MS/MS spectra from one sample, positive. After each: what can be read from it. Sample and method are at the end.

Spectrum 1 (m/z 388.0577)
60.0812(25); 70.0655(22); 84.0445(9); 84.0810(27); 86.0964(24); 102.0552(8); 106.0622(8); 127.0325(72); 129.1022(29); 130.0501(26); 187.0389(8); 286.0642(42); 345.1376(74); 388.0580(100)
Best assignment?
Fragments with one fitting formula: 130.0501 C5H8NO3+, 129.1022 C6H13N2O+, 102.0552 C4H8NO2+, 86.0964 C5H12N+, 84.0810 C5H10N+, 84.0445 C4H6NO+, 70.0655 C4H8N+, 60.0812 C3H10N+. Elutes at 0.4 min.

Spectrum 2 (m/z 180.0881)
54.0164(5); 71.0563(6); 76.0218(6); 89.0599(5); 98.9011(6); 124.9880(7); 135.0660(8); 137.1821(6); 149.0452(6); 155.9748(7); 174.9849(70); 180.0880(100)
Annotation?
Losses from the precursor: CH3NO to 135.0660. Fragments with one fitting formula: 89.0599 C4H9O2+. Elutes at 0.9 min.

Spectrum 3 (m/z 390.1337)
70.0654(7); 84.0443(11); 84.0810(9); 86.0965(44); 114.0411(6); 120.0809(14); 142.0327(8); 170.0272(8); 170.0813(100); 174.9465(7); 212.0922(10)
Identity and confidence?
Fragments with one fitting formula: 170.0813 C8H12NO3+, 120.0809 C8H10N+, 86.0965 C5H12N+, 84.0810 C5H10N+, 84.0443 C4H6NO+, 70.0654 C4H8N+. Formula candidates: C18H25NNaO5S+ 0.12. Elutes at 2.5 min.

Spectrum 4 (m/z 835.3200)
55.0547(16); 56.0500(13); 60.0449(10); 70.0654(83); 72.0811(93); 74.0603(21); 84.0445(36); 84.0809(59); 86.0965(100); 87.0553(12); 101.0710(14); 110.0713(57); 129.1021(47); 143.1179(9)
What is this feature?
Fragments with one fitting formula: 143.1179 C7H15N2O+, 129.1021 C6H13N2O+, 110.0713 C5H8N3+, 101.0710 C4H9N2O+, 87.0553 C3H7N2O+, 86.0965 C5H12N+, 84.0809 C5H10N+, 84.0445 C4H6NO+, 74.0603 C3H8NO+, 72.0811 C4H10N+, 70.0654 C4H8N+, 60.0449 C2H6NO+, 56.0500 C3H6N+, 55.0547 C4H7+. Elutes at 3.4 min.

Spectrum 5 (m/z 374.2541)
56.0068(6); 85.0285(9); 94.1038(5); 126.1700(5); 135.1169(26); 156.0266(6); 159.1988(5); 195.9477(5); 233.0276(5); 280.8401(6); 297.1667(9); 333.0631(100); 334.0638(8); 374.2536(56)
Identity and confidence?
Fragments with one fitting formula: 135.1169 C10H15+, 85.0285 C4H5O2+. Elutes at 3.6 min.

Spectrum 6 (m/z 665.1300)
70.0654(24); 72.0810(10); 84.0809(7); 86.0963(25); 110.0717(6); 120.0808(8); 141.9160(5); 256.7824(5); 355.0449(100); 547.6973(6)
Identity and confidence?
Fragments with one fitting formula: 120.0808 C8H10N+, 86.0963 C5H12N+, 84.0809 C5H10N+, 72.0810 C4H10N+, 70.0654 C4H8N+. Elutes at 3.6 min.

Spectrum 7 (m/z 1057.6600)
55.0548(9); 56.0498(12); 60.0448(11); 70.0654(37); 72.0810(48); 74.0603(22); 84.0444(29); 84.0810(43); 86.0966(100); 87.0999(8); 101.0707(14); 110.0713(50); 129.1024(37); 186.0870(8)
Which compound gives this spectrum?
Fragments with one fitting formula: 129.1024 C6H13N2O+, 110.0713 C5H8N3+, 101.0707 C4H9N2O+, 86.0966 C5H12N+, 84.0810 C5H10N+, 84.0444 C4H6NO+, 74.0603 C3H8NO+, 72.0810 C4H10N+, 70.0654 C4H8N+, 60.0448 C2H6NO+, 56.0498 C3H6N+, 55.0548 C4H7+. Elutes at 3.6 min.

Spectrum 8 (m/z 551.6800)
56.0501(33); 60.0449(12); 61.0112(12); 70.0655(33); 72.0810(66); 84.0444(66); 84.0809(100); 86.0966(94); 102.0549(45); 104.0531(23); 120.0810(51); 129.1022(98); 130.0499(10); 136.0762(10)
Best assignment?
Fragments with one fitting formula: 136.0762 C8H10NO+, 130.0499 C5H8NO3+, 129.1022 C6H13N2O+, 120.0810 C8H10N+, 102.0549 C4H8NO2+, 86.0966 C5H12N+, 84.0809 C5H10N+, 84.0444 C4H6NO+, 72.0810 C4H10N+, 70.0655 C4H8N+, 60.0449 C2H6NO+, 56.0501 C3H6N+. Elutes at 3.7 min.

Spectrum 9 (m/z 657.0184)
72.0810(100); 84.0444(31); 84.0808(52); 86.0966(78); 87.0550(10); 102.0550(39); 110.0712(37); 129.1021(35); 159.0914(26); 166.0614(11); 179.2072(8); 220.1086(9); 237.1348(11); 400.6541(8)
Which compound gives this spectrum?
Fragments with one fitting formula: 159.0914 C10H11N2+, 129.1021 C6H13N2O+, 110.0712 C5H8N3+, 102.0550 C4H8NO2+, 87.0550 C3H7N2O+, 86.0966 C5H12N+, 84.0808 C5H10N+, 84.0444 C4H6NO+, 72.0810 C4H10N+. Elutes at 3.8 min.

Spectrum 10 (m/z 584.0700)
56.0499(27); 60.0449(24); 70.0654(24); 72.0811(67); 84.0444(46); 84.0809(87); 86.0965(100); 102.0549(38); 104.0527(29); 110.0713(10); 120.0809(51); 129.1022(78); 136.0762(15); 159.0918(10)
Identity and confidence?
Fragments with one fitting formula: 159.0918 C10H11N2+, 136.0762 C8H10NO+, 129.1022 C6H13N2O+, 120.0809 C8H10N+, 110.0713 C5H8N3+, 102.0549 C4H8NO2+, 86.0965 C5H12N+, 84.0809 C5H10N+, 84.0444 C4H6NO+, 72.0811 C4H10N+, 70.0654 C4H8N+, 60.0449 C2H6NO+, 56.0499 C3H6N+. Elutes at 3.8 min.

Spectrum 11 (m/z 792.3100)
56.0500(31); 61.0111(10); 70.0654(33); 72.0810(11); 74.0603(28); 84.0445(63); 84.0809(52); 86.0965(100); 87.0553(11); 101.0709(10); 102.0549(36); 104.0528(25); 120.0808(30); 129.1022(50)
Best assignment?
Fragments with one fitting formula: 129.1022 C6H13N2O+, 120.0808 C8H10N+, 102.0549 C4H8NO2+, 101.0709 C4H9N2O+, 87.0553 C3H7N2O+, 86.0965 C5H12N+, 84.0809 C5H10N+, 84.0445 C4H6NO+, 74.0603 C3H8NO+, 72.0810 C4H10N+, 70.0654 C4H8N+, 56.0500 C3H6N+. Elutes at 4.0 min.

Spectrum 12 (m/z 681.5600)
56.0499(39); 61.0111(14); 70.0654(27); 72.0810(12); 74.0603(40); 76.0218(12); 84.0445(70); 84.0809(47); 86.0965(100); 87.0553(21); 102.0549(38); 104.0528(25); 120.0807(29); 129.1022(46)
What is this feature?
Fragments with one fitting formula: 129.1022 C6H13N2O+, 120.0807 C8H10N+, 102.0549 C4H8NO2+, 87.0553 C3H7N2O+, 86.0965 C5H12N+, 84.0809 C5H10N+, 84.0445 C4H6NO+, 74.0603 C3H8NO+, 72.0810 C4H10N+, 70.0654 C4H8N+, 56.0499 C3H6N+. Formula candidates: C40H77N2O4S+ 0.14. Elutes at 4.0 min.

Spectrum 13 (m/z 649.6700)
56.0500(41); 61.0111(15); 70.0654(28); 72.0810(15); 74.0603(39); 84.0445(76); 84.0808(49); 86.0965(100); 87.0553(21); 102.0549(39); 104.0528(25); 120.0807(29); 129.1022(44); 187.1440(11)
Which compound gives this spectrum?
Fragments with one fitting formula: 129.1022 C6H13N2O+, 120.0807 C8H10N+, 102.0549 C4H8NO2+, 87.0553 C3H7N2O+, 86.0965 C5H12N+, 84.0808 C5H10N+, 84.0445 C4H6NO+, 74.0603 C3H8NO+, 72.0810 C4H10N+, 70.0654 C4H8N+, 56.0500 C3H6N+. Elutes at 4.1 min.

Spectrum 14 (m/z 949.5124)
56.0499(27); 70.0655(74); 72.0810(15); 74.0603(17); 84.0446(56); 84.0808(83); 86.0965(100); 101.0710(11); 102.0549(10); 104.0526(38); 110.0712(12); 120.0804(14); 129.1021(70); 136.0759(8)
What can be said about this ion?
Fragments with one fitting formula: 136.0759 C8H10NO+, 129.1021 C6H13N2O+, 120.0804 C8H10N+, 110.0712 C5H8N3+, 102.0549 C4H8NO2+, 101.0710 C4H9N2O+, 86.0965 C5H12N+, 84.0808 C5H10N+, 84.0446 C4H6NO+, 74.0603 C3H8NO+, 72.0810 C4H10N+, 70.0655 C4H8N+, 56.0499 C3H6N+. Elutes at 4.1 min.

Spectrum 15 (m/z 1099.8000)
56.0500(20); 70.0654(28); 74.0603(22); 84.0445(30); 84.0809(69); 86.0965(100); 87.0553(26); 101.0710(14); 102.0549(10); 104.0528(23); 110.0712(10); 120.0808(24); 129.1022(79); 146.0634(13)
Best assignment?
Fragments with one fitting formula: 129.1022 C6H13N2O+, 120.0808 C8H10N+, 110.0712 C5H8N3+, 102.0549 C4H8NO2+, 101.0710 C4H9N2O+, 87.0553 C3H7N2O+, 86.0965 C5H12N+, 84.0809 C5H10N+, 84.0445 C4H6NO+, 74.0603 C3H8NO+, 70.0654 C4H8N+, 56.0500 C3H6N+. Elutes at 4.1 min.

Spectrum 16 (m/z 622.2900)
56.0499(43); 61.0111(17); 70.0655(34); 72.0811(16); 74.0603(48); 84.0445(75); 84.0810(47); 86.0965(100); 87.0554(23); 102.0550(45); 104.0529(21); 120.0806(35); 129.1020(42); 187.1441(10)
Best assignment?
Fragments with one fitting formula: 129.1020 C6H13N2O+, 120.0806 C8H10N+, 102.0550 C4H8NO2+, 87.0554 C3H7N2O+, 86.0965 C5H12N+, 84.0810 C5H10N+, 84.0445 C4H6NO+, 74.0603 C3H8NO+, 72.0811 C4H10N+, 70.0655 C4H8N+, 56.0499 C3H6N+. Formula candidates: C29H44N5O8S+ 0.12. Elutes at 4.1 min.

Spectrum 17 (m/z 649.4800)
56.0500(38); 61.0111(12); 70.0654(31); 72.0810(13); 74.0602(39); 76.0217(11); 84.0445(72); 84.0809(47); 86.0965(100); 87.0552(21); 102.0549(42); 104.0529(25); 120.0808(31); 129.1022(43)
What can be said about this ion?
Fragments with one fitting formula: 129.1022 C6H13N2O+, 120.0808 C8H10N+, 102.0549 C4H8NO2+, 87.0552 C3H7N2O+, 86.0965 C5H12N+, 84.0809 C5H10N+, 84.0445 C4H6NO+, 74.0602 C3H8NO+, 72.0810 C4H10N+, 70.0654 C4H8N+, 56.0500 C3H6N+. Formula candidates: C34H69N2O7S+ 0.09. Elutes at 4.2 min.

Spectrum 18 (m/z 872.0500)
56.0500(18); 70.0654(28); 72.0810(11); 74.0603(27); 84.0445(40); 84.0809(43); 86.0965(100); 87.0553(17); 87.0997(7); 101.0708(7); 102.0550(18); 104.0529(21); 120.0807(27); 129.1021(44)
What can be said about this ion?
Fragments with one fitting formula: 129.1021 C6H13N2O+, 120.0807 C8H10N+, 102.0550 C4H8NO2+, 101.0708 C4H9N2O+, 87.0553 C3H7N2O+, 86.0965 C5H12N+, 84.0809 C5H10N+, 84.0445 C4H6NO+, 74.0603 C3H8NO+, 72.0810 C4H10N+, 70.0654 C4H8N+, 56.0500 C3H6N+. Elutes at 4.2 min.

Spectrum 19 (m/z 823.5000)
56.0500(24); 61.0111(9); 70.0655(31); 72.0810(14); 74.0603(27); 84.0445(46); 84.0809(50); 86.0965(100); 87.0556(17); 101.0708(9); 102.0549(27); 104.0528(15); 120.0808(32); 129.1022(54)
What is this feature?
Fragments with one fitting formula: 129.1022 C6H13N2O+, 120.0808 C8H10N+, 102.0549 C4H8NO2+, 101.0708 C4H9N2O+, 87.0556 C3H7N2O+, 86.0965 C5H12N+, 84.0809 C5H10N+, 84.0445 C4H6NO+, 74.0603 C3H8NO+, 72.0810 C4H10N+, 70.0655 C4H8N+, 56.0500 C3H6N+. Elutes at 4.2 min.

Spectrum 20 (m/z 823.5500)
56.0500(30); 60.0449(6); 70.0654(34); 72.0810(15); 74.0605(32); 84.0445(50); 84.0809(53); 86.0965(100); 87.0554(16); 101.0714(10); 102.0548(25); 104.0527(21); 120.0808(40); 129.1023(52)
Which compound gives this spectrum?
Fragments with one fitting formula: 129.1023 C6H13N2O+, 120.0808 C8H10N+, 102.0548 C4H8NO2+, 101.0714 C4H9N2O+, 87.0554 C3H7N2O+, 86.0965 C5H12N+, 84.0809 C5H10N+, 84.0445 C4H6NO+, 74.0605 C3H8NO+, 72.0810 C4H10N+, 70.0654 C4H8N+, 60.0449 C2H6NO+, 56.0500 C3H6N+. Elutes at 4.2 min.

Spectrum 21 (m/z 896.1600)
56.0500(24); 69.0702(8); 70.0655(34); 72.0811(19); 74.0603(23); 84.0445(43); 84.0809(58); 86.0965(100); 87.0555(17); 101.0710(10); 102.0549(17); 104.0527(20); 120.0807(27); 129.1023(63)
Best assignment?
Fragments with one fitting formula: 129.1023 C6H13N2O+, 120.0807 C8H10N+, 102.0549 C4H8NO2+, 101.0710 C4H9N2O+, 87.0555 C3H7N2O+, 86.0965 C5H12N+, 84.0809 C5H10N+, 84.0445 C4H6NO+, 74.0603 C3H8NO+, 72.0811 C4H10N+, 70.0655 C4H8N+, 69.0702 C5H9+, 56.0500 C3H6N+. Elutes at 4.3 min.

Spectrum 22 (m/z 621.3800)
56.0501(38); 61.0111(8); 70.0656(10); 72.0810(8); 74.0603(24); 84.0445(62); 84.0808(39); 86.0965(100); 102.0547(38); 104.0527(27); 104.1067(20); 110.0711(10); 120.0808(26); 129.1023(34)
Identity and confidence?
Fragments with one fitting formula: 129.1023 C6H13N2O+, 120.0808 C8H10N+, 110.0711 C5H8N3+, 104.1067 C5H14NO+, 102.0547 C4H8NO2+, 86.0965 C5H12N+, 84.0808 C5H10N+, 84.0445 C4H6NO+, 74.0603 C3H8NO+, 72.0810 C4H10N+, 70.0656 C4H8N+, 56.0501 C3H6N+. Elutes at 4.3 min.

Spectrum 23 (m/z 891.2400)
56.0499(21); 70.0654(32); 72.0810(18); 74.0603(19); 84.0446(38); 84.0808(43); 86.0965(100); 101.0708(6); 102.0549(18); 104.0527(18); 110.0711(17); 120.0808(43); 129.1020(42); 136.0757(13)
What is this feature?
Fragments with one fitting formula: 136.0757 C8H10NO+, 129.1020 C6H13N2O+, 120.0808 C8H10N+, 110.0711 C5H8N3+, 102.0549 C4H8NO2+, 101.0708 C4H9N2O+, 86.0965 C5H12N+, 84.0808 C5H10N+, 84.0446 C4H6NO+, 74.0603 C3H8NO+, 72.0810 C4H10N+, 70.0654 C4H8N+, 56.0499 C3H6N+. Elutes at 4.3 min.

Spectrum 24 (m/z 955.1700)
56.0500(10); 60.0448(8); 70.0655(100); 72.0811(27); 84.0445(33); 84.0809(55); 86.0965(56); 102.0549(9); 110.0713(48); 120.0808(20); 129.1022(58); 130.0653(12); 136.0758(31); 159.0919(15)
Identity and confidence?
Fragments with one fitting formula: 159.0919 C10H11N2+, 136.0758 C8H10NO+, 130.0653 C9H8N+, 129.1022 C6H13N2O+, 120.0808 C8H10N+, 110.0713 C5H8N3+, 102.0549 C4H8NO2+, 86.0965 C5H12N+, 84.0809 C5H10N+, 84.0445 C4H6NO+, 72.0811 C4H10N+, 70.0655 C4H8N+, 60.0448 C2H6NO+, 56.0500 C3H6N+. Elutes at 4.5 min.

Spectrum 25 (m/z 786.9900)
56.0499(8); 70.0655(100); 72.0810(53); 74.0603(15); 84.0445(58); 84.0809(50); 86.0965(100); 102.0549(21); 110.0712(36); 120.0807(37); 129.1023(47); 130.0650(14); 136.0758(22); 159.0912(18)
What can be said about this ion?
Fragments with one fitting formula: 159.0912 C10H11N2+, 136.0758 C8H10NO+, 130.0650 C9H8N+, 129.1023 C6H13N2O+, 120.0807 C8H10N+, 110.0712 C5H8N3+, 102.0549 C4H8NO2+, 86.0965 C5H12N+, 84.0809 C5H10N+, 84.0445 C4H6NO+, 74.0603 C3H8NO+, 72.0810 C4H10N+, 70.0655 C4H8N+, 56.0499 C3H6N+. Elutes at 4.5 min.

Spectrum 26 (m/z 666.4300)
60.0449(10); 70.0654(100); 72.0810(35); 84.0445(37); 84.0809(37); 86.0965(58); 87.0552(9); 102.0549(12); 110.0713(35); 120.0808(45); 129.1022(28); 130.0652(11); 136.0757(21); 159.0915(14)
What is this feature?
Fragments with one fitting formula: 159.0915 C10H11N2+, 136.0757 C8H10NO+, 130.0652 C9H8N+, 129.1022 C6H13N2O+, 120.0808 C8H10N+, 110.0713 C5H8N3+, 102.0549 C4H8NO2+, 87.0552 C3H7N2O+, 86.0965 C5H12N+, 84.0809 C5H10N+, 84.0445 C4H6NO+, 72.0810 C4H10N+, 70.0654 C4H8N+, 60.0449 C2H6NO+. Elutes at 4.6 min.

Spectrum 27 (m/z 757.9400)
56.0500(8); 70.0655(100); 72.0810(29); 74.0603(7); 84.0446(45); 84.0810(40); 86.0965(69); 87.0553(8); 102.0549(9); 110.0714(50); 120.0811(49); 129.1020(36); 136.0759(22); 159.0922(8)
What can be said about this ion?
Fragments with one fitting formula: 159.0922 C10H11N2+, 136.0759 C8H10NO+, 129.1020 C6H13N2O+, 120.0811 C8H10N+, 110.0714 C5H8N3+, 102.0549 C4H8NO2+, 87.0553 C3H7N2O+, 86.0965 C5H12N+, 84.0810 C5H10N+, 84.0446 C4H6NO+, 74.0603 C3H8NO+, 72.0810 C4H10N+, 70.0655 C4H8N+, 56.0500 C3H6N+. Elutes at 4.6 min.

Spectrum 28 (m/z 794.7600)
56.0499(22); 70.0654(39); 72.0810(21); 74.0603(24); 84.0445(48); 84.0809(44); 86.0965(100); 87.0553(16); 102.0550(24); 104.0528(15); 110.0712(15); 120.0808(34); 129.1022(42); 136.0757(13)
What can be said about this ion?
Fragments with one fitting formula: 136.0757 C8H10NO+, 129.1022 C6H13N2O+, 120.0808 C8H10N+, 110.0712 C5H8N3+, 102.0550 C4H8NO2+, 87.0553 C3H7N2O+, 86.0965 C5H12N+, 84.0809 C5H10N+, 84.0445 C4H6NO+, 74.0603 C3H8NO+, 72.0810 C4H10N+, 70.0654 C4H8N+, 56.0499 C3H6N+. Elutes at 4.7 min.

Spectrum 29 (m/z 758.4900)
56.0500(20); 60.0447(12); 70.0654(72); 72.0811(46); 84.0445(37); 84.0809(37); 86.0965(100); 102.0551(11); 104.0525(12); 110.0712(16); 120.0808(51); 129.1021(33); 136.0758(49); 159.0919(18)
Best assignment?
Fragments with one fitting formula: 159.0919 C10H11N2+, 136.0758 C8H10NO+, 129.1021 C6H13N2O+, 120.0808 C8H10N+, 110.0712 C5H8N3+, 102.0551 C4H8NO2+, 86.0965 C5H12N+, 84.0809 C5H10N+, 84.0445 C4H6NO+, 72.0811 C4H10N+, 70.0654 C4H8N+, 60.0447 C2H6NO+, 56.0500 C3H6N+. Elutes at 4.7 min.

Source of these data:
Organism: Mus musculus
Acquired on: Q Exactive
Preparation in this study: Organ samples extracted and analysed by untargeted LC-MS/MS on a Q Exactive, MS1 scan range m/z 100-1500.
Sex: female
Project: ABX 3D Mouse Plates 22-28
